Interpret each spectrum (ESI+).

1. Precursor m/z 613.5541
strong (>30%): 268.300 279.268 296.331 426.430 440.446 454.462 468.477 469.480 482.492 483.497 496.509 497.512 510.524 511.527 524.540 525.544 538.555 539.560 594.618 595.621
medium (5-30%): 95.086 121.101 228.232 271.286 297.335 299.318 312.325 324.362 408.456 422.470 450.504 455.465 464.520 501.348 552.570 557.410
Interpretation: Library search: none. No confident formula. By mass alone: 121.101 C9H13+, 95.086 C7H11+. Elutes at 3609 s.

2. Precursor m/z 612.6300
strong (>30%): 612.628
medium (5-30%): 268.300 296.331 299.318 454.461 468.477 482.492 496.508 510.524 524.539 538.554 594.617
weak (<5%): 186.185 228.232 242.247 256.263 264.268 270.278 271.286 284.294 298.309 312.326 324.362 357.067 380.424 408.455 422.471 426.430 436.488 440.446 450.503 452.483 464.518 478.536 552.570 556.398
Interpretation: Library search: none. Tentative formulas, best first: C39H82NO3+ 0.80. If right, neutral C39H81NO3, [M+H]+. Under C39H82NO3+: peaks explained: 594.617 C39H80NO2+, 552.570 C36H74NO2+, 538.554 C35H72NO2+, 524.539 C34H70NO2+, 510.524 C33H68NO2+, 496.508 C32H66NO2+, 482.492 C31H64NO2+, 478.536 C33H68N+, 468.477 C30H62NO2+, 464.518 C32H66N+, 454.461 C29H60NO2+, 452.483 C30H62NO+, 450.503 C31H64N+, 440.446 C28H58NO2+, 436.488 C30H62N+, 426.430 C27H56NO2+, 422.471 C29H60N+, 408.455 C28H58N+, 380.424 C26H54N+, 324.362 C22H46N+, 312.326 C20H42NO+, 298.309 C19H40NO+, 296.331 C20H42N+, 284.294 C18H38NO+, 270.278 C17H36NO+, 268.300 C18H38N+, 264.268 C18H34N+, 256.263 C16H34NO+, 242.247 C15H32NO+, 228.232 C14H30NO+, 186.185 C11H24NO+. Elutes at 3609 s.

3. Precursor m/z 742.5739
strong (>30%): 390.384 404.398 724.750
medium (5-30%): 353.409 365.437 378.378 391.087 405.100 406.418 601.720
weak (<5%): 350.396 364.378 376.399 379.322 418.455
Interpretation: A weak lead: PC O-34:3, C42H80NO7P, [M+H]+. Elutes at 3612 s.

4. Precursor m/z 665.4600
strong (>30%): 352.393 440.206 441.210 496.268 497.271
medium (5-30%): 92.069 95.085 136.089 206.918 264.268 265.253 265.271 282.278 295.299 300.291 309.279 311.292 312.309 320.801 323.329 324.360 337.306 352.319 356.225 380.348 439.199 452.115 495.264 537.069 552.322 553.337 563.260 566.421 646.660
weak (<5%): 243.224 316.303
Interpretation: Tentative composition C42H64O4P+. The selected precursor is its M+2 isotope peak. Elutes at 3620 s.

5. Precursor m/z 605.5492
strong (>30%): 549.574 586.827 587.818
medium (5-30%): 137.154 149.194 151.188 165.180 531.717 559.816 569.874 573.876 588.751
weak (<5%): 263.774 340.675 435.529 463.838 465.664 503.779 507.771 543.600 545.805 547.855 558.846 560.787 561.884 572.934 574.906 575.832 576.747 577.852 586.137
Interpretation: Composition C39H73O4+; not identified further. A better scan would help confirm this. Elutes at 3623 s.

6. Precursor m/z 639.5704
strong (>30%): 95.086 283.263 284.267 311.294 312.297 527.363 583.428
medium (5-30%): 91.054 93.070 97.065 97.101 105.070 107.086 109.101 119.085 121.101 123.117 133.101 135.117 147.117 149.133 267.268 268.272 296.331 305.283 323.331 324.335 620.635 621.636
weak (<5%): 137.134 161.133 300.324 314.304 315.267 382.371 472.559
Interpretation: Likely inorganic or metal-containing ion. A better scan would help confirm this. Elutes at 3627 s.

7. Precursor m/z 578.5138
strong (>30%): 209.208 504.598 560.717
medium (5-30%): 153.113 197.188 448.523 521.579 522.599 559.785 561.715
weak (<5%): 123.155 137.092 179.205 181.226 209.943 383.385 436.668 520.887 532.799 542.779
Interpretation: Composition C36H68NO4+; not identified further. A better scan would help confirm this. Elutes at 3629 s.

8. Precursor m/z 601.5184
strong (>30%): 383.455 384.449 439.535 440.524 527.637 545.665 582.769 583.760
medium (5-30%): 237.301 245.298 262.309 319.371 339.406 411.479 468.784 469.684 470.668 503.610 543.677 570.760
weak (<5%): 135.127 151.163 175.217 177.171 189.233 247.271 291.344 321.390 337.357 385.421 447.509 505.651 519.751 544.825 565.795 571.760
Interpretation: Tentative composition C39H69O4+. A better scan would help confirm this. Some main peaks are unassigned, so the spectrum may be mixed. Elutes at 3631 s.

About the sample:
Sample origin: Homo sapiens
Mass spectrometer: LTQ Orbitrap Velos
Preparation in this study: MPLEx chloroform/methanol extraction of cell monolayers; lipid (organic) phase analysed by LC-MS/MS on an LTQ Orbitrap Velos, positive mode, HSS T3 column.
Time: 48 h
Treatment: mock infection
Material: primary human airway epithelial cells
Method: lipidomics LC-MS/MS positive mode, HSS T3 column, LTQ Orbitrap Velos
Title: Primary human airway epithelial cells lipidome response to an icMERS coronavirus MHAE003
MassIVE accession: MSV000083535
